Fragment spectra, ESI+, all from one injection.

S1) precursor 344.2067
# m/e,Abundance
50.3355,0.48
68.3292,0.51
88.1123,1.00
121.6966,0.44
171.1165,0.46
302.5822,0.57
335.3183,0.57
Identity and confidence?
Tentative composition C17H30NO6+. Another ion of the same compound would help confirm this. Much of the strong signal is not assigned to this ion. The spectrum may be mixed. tR 15.2 min. CE 30.

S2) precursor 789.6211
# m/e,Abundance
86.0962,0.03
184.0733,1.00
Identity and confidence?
Likely the lipid PC 36:1 (C44H86NO8P, [M+H]+). The selected precursor is its M+1 isotope peak. (p = 0.86) The spectrum may be mixed. tR 15.3 min. CE 30.

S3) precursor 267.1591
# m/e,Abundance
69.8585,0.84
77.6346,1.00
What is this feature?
Tentative composition C15H23O4+. A better scan would help confirm this. Much of the strong signal is not assigned to this ion. tR 15.2 min. CE 30.

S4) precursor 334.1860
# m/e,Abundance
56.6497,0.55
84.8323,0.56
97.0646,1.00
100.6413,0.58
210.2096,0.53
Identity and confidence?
The ion is C15H28NO7+. A better scan would help confirm this. Much of the strong signal is not assigned to this ion. tR 15.3 min. CE 30.

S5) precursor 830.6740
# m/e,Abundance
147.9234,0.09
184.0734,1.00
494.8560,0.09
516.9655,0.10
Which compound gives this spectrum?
Tentative composition C46H93N3O7P+. Another ion of the same compound would help confirm this. (p = 0.64). tR 15.3 min. CE 30.
Peak formulas, by exact mass: 184.0734: C5H15NO4P+

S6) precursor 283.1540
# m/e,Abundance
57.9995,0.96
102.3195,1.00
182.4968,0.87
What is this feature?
Tentative composition C15H23O5+. Another ion of the same compound would help confirm this. Much of the strong signal is not assigned to this ion. tR 15.3 min. CE 30.

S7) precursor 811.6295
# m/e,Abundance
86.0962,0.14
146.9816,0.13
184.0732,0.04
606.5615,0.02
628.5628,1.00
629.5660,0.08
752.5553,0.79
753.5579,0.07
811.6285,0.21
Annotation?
Likely the lipid SM 39:1;O3 (C44H89N2O7P, [M+Na]+). (p = 0.80). tR 15.3 min. CE 30.
Peak formulas, by exact mass: 86.0962: C5H12N+; 146.9816: C2H5NaO4P+; 628.5628: C39H75NNaO3+; 752.5553: C41H80NNaO7P+; 811.6285: C44H89N2NaO7P+ precursor

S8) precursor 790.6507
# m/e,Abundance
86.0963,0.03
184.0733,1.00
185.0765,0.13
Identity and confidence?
Likely the lipid PC O-36:2 (C44H86NO7P, [M+NH4]+). The selected precursor is its M+1 isotope peak. (p = 0.73). tR 15.3 min. CE 30.

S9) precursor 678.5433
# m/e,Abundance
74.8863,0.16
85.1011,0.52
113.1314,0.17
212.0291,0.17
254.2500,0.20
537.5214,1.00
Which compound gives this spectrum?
The ion is C37H77NO7P+. tR 15.2 min. CE 30.

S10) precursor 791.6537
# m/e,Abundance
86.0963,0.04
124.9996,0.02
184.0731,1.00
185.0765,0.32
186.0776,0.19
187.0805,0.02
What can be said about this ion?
Likely the lipid PC O-36:2 (C44H86NO7P, [M+NH4]+). The selected precursor is its M+2 isotope peak. (p = 0.72). tR 15.3 min. CE 30.

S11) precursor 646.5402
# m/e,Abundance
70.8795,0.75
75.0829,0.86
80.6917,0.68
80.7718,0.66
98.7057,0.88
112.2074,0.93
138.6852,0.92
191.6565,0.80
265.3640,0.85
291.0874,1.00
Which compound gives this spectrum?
Tentative composition C40H72NO5+. A better scan would help confirm this. Much of the strong signal is not assigned to this ion. tR 15.2 min. CE 30.

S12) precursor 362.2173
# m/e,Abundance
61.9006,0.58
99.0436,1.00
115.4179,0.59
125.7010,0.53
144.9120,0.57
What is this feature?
Tentative composition C17H32NO7+. A better scan would help confirm this. Much of the strong signal is not assigned to this ion. tR 15.3 min. CE 30.

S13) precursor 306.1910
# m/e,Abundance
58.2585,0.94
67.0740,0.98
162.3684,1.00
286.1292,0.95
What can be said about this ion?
Tentative composition C14H28NO6+. A better scan would help confirm this. Much of the strong signal is not assigned to this ion. tR 15.2 min. CE 30.

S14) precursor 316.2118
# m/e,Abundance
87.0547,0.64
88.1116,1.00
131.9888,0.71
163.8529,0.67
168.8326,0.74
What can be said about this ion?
Tentative composition C16H30NO5+. Much of the strong signal is not assigned to this ion. tR 15.2 min. CE 30.

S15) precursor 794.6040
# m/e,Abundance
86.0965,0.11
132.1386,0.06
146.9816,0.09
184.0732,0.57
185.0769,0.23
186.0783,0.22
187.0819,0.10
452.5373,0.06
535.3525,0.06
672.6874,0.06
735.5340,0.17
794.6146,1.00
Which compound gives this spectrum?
Tentative composition C44H86NNaO7P+. Another ion of the same compound would help confirm this. (p = 0.76). tR 15.3 min. CE 30.
Peak formulas, by exact mass: 86.0965: C5H12N+; 132.1386: C7H18NO+; 146.9816: C2H5NaO4P+; 535.3525: C29H53NaO5P+

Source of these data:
Organism or sample type: Caenorhabditis elegans
Mass spectrometer: Thermo Orbitrap ID-X Tribrid
Sample metadata: time: day 1 adult; medium: NGM plates with OP50, 51 mM NaCl; material: whole worms (day 1 adults); genotype: osm-8(dr170) ptr-23(dr180) double mutant; method: positive mode lipidomics, C18; chromatography: Reversed phase; Thermo Accucore Vanquish C18+ UHPLC (100 x 2.1mm, 1.5um)
Dataset: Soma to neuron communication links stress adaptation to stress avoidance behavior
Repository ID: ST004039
